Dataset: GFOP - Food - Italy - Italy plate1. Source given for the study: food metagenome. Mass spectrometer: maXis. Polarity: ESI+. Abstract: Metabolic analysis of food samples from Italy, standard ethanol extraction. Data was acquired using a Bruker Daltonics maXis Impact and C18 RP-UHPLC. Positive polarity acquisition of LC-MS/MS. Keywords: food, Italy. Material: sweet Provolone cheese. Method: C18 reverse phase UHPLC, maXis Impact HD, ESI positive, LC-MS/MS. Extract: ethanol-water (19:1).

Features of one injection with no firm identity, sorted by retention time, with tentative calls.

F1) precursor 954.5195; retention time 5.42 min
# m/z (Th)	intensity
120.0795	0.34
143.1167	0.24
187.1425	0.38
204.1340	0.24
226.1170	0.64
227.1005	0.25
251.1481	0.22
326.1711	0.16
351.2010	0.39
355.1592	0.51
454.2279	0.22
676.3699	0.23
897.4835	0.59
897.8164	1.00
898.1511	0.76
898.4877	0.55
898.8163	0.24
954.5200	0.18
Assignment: Unknown.

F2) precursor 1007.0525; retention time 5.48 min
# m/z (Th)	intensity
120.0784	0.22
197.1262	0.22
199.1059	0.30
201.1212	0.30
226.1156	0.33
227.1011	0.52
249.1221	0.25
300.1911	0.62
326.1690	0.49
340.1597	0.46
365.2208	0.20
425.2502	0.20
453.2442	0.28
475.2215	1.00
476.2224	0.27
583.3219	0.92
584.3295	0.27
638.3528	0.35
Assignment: No annotation.

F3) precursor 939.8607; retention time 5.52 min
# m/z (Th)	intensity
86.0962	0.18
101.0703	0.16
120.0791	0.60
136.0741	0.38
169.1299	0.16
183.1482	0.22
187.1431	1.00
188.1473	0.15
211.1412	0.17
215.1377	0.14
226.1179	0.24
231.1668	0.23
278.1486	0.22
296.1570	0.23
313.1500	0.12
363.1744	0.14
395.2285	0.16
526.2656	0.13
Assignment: By mass alone: 101.0703 C4H9N2O+, 86.0962 C5H12N+.

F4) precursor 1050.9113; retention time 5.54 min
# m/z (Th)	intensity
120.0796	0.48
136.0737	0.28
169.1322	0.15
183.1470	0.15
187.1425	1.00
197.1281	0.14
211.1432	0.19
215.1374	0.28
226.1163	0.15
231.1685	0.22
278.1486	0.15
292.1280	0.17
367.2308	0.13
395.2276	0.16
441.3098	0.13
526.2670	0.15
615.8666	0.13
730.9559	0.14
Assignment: Unassigned.

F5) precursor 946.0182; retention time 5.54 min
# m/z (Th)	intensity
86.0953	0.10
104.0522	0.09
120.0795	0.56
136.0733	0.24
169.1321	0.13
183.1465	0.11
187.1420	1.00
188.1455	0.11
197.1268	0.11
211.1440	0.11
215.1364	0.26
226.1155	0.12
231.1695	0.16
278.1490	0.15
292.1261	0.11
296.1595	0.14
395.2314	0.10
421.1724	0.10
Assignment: By mass alone: 86.0953 C5H12N+.

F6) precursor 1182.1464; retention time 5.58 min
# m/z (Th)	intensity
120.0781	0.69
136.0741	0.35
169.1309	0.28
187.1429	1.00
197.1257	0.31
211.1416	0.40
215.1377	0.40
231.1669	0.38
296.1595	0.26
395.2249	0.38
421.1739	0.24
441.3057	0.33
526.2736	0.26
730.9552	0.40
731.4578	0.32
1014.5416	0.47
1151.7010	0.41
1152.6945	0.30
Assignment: No annotation.

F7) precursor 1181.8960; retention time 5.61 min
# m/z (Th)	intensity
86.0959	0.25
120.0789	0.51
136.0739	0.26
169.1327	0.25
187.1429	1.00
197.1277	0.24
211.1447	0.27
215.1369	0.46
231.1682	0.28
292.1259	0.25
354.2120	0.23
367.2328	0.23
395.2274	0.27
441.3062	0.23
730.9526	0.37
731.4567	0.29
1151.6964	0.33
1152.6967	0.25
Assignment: By mass alone: 86.0959 C5H12N+.

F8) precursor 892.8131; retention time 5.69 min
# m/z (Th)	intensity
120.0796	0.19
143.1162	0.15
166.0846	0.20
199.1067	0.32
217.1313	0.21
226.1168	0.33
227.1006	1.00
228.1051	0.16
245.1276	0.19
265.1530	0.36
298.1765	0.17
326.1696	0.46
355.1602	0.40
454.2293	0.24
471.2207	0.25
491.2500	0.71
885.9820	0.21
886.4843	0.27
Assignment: No annotation.

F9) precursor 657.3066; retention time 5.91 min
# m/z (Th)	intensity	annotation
227.0872	0.08
227.1245	0.04
245.1354	0.05
267.1174	0.04
413.1785	0.50
414.1805	0.06
453.2104	0.19	C23H33O9+
454.2151	0.05
657.3094	1.00	precursor
Assignment: Tentative composition C30H50NaO14+.

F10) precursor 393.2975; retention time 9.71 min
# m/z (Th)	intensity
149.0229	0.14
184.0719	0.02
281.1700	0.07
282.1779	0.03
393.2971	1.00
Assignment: Tentative composition C22H42NaO4+.

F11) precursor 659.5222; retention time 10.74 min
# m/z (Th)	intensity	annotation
109.0983	0.02
211.2048	0.03	C14H27O+
265.2486	0.02
355.2824	0.11
356.2862	0.04
377.2670	0.06	C23H37O4+
381.2982	0.02
382.3056	0.02
383.3110	0.02
409.3356	0.05	C27H46NaO+
410.3334	0.03
431.3174	0.05
549.4867	0.10	C35H65O4+ loss of C4H7NaO2
550.4920	0.04
571.4708	0.05	C37H63O4+ loss of C2H9NaO2
572.4698	0.02
657.5105	0.02
659.5232	1.00	precursor
Assignment: Tentative composition C39H72NaO6+.

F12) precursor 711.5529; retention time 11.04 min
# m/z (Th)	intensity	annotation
408.3099	0.04
409.3156	0.04
409.3423	0.05
411.3471	0.05	C25H47O4+
429.2953	0.05
431.3098	0.08
601.5231	0.07	C41H70NaO+ loss of C2H6O5
623.4970	0.05
711.5515	1.00	precursor
Assignment: Tentative composition C43H76NaO6+.

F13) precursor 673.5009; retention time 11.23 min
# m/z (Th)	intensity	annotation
184.0719	0.05
265.1751	0.05
273.1862	0.05
319.2234	0.16
355.2837	0.16	C21H39O4+
445.2996	0.07
519.4348	0.05
585.4494	0.04
586.4600	0.06
673.5029	1.00	precursor
Assignment: Tentative composition C39H70NaO7+.

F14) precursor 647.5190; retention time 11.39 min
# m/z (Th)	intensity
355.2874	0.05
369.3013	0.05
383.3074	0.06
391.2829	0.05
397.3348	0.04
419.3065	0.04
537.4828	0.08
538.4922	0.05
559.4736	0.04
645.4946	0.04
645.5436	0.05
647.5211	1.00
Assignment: Tentative composition C40H71O6+. This scan alone may not settle the call.

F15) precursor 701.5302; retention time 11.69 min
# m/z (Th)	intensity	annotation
293.2099	0.07	C18H29O3+
295.2214	0.04
319.2205	0.04
321.2422	0.04	C20H33O3+
383.3172	0.05
397.2921	0.03
409.3359	0.09	C27H46NaO+
419.2779	0.06	C25H39O5+
421.2894	0.05
431.3099	0.04
577.4448	0.04
585.4517	0.03
613.4802	0.09
615.4906	0.04
647.5138	0.03
699.5506	0.15
701.5331	1.00	precursor
Assignment: Tentative composition C41H74NaO7+. This scan alone may not settle the call.

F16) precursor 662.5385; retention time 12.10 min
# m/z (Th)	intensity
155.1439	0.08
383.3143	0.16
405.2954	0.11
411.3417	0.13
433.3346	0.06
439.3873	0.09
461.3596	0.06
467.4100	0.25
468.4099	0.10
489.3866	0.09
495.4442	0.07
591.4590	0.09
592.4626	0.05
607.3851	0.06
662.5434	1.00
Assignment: Tentative formulas, best first: C40H72NO6+, score 0.14.

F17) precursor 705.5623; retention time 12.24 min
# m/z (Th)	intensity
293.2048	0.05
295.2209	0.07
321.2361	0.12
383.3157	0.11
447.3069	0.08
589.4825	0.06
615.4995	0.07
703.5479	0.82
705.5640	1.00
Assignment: Tentative composition C41H78NaO7+. This scan alone may not settle the call.
